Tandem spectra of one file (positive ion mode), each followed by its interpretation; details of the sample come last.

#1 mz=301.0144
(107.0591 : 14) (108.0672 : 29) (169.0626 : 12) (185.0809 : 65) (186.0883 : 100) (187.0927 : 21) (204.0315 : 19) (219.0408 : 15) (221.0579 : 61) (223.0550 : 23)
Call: Tentative formulas, best first: C10H10ClN4O3S+, score 0.17. Losses from the precursor: SO3 to 221.0579. Eluted at 0.6 min.

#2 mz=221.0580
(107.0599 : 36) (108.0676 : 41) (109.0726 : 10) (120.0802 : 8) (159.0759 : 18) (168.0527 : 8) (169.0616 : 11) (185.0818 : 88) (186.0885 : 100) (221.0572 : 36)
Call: Likely formula C10H9ClN4 ([M+H]+, ion C10H10ClN4+). Eluted at 0.6 min.
Peak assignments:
  221.0572: precursor
  185.0818: C10H9N4+ loss of HCl
  120.0802: C8H10N+
  107.0599: C6H7N2+
Chance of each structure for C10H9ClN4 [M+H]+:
  4-N-(6-chloropyridazin-3-yl)benzene-1,4-diamine, Nc1ccc(Nc2ccc(Cl)nn2)cc1: 22%
  other: 78%

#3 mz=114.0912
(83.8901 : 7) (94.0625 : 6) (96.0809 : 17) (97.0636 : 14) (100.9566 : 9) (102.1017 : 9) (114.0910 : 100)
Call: Likely formula C6H11NO ([M+H]+, ion C6H12NO+). A better scan would help confirm this. Eluted at 0.9 min.
Peak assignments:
  114.0910: precursor
  97.0636: C6H9O+ loss of NH3
  96.0809: C6H10N+ loss of H2O
Chance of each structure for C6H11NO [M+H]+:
  Caprolactam, OC1=NCCCCC1: 29%
  other: 71%

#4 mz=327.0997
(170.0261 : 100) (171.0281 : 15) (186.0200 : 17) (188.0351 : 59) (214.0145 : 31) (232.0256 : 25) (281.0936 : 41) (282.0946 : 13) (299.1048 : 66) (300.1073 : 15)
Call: Losses from the precursor: CO to 299.1048, CH2O2 to 281.0936. Eluted at 0.9 min.

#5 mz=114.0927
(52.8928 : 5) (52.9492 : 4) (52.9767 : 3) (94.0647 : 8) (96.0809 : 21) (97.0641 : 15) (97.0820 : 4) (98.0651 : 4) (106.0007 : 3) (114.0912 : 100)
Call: Losses from the precursor: H2O to 96.0809. Fragments with one fitting formula: 96.0809 C6H10N+. Eluted at 0.9 min.

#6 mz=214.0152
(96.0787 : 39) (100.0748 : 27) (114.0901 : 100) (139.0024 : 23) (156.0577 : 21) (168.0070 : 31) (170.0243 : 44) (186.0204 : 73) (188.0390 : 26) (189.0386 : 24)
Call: Best ion formula, uncertain: C8H8NO4S+. This ion alone may not settle the call. Much of the strong signal is not assigned to this ion. Eluted at 1.0 min.

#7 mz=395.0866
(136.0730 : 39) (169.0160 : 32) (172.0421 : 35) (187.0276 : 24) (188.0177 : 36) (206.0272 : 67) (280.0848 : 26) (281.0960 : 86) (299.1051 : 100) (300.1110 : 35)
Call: Tentative formulas, best first: C18H17F2N2O4S+, score 0.10. Eluted at 1.0 min.

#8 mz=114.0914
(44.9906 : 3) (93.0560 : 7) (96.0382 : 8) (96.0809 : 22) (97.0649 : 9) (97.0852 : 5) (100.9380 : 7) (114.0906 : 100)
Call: Likely formula C6H11NO ([M+H]+, ion C6H12NO+). Eluted at 1.4 min.
Peak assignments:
  114.0906: precursor
  97.0649: C6H9O+ loss of NH3
  96.0809: C6H10N+ loss of H2O

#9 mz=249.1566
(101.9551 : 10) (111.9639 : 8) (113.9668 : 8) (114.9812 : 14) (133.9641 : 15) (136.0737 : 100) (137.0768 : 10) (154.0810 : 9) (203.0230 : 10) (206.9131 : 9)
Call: Best ion formula, uncertain: C12H22N2NaO2+. This ion alone may not settle the call. Eluted at 1.8 min.
Peak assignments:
  136.0737: C6H11NNaO+

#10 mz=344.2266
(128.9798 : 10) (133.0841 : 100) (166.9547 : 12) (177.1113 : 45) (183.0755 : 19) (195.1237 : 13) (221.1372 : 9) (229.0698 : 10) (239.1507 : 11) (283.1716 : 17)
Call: Best ion formula, uncertain: C14H34NO8+. Much of the strong signal is not assigned to this ion. Eluted at 2.3 min.

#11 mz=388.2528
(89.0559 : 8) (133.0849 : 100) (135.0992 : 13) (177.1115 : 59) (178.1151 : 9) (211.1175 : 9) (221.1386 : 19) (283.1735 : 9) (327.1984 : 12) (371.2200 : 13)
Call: Likely Octaethylene glycol, OCCOCCOCCOCCOCCOCCOCCOCCO (C16H34O9, [M+NH4]+). Eluted at 2.4 min.
Peak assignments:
  327.1984: C14H31O8+ (*OCCOCCOCCOCCOCCOCCOCCO)
  283.1735: C12H27O7+ (*OCCOCCOCCOCCOCCOCCO)
  211.1175: C8H19O6+
  177.1115: C8H17O4+ (*CCOCCOCCOCCO)
  133.0849: C6H13O3+ (*CCOCCOCCO)
Chance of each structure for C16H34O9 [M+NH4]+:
  Octaethylene glycol, OCCOCCOCCOCCOCCOCCOCCOCCO: 85%
  other: 15%

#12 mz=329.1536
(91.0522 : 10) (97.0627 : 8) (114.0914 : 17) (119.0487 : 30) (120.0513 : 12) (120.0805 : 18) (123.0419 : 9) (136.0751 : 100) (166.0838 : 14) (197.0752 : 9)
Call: Likely formula C15H24N2O4S ([M+H]+, ion C15H25N2O4S+). A better scan would help confirm this. Eluted at 2.4 min.
Peak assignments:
  197.0752: C9H13N2OS+
  136.0751: C8H10NO+
  120.0805: C8H10N+
  119.0487: C8H7O+
  114.0914: C6H12NO+

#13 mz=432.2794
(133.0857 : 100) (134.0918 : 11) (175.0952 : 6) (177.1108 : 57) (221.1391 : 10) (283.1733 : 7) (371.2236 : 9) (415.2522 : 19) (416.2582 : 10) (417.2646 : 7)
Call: Likely Nonaethylene glycol, OCCOCCOCCOCCOCCOCCOCCOCCOCCO (C18H38O10, [M+NH4]+). Class: Organooxygen compounds. A better scan would help confirm this. Eluted at 2.5 min.
Peak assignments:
  415.2522: C18H39O10+ loss of NH3
  371.2236: C16H35O9+ (*OCCOCCOCCOCCOCCOCCOCCOCCO)
  283.1733: C12H27O7+ (*OCCOCCOCCOCCOCCOCCO)
  221.1391: C10H21O5+ (*CCOCCOCCOCCOCCO)
  177.1108: C8H17O4+ (*CCOCCOCCOCCO)
  175.0952: C8H15O4+
  133.0857: C6H13O3+ (*CCOCCOCCO)
Chance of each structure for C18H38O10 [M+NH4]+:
  Nonaethylene glycol, OCCOCCOCCOCCOCCOCCOCCOCCOCCO: 86%
  other: 14%

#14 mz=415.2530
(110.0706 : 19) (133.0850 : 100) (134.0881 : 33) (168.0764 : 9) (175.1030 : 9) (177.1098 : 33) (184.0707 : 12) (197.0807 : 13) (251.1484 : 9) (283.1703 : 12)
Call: Likely Nonaethylene glycol, OCCOCCOCCOCCOCCOCCOCCOCCOCCO (C18H38O10, [M+H]+). Eluted at 2.5 min.
Peak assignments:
  251.1484: C11H23O6+ (*COCCOCCOCCOCCOCCO)
  197.0807: C10H13O4+
  133.0850: C6H13O3+ (*CCOCCOCCO)
Chance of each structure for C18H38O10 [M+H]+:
  Nonaethylene glycol, OCCOCCOCCOCCOCCOCCOCCOCCOCCO: 78%
  other: 22%

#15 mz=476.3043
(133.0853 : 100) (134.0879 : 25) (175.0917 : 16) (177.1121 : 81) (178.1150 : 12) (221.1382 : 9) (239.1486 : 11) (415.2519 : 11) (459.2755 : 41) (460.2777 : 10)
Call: [M+NH4]+ of C20H42O11; probably decaethylene glycol, OCCOCCOCCOCCOCCOCCOCCOCCOCCOCCO or a near isomer. Eluted at 2.5 min.
Peak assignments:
  459.2755: C20H43O11+ loss of NH3
  415.2519: C18H39O10+ loss of C2H7NO
  239.1486: C10H23O6+
  221.1382: C10H21O5+
  177.1121: C8H17O4+
  133.0853: C6H13O3+
Chance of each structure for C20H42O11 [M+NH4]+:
  decaethylene glycol, OCCOCCOCCOCCOCCOCCOCCOCCOCCOCCO: 40%
  other: 60%

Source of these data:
Species: Homo sapiens
MS platform: maXis
Study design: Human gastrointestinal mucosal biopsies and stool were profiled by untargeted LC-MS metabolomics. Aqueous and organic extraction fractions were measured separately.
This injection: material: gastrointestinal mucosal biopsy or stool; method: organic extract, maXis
Title: Human dataset
Accession: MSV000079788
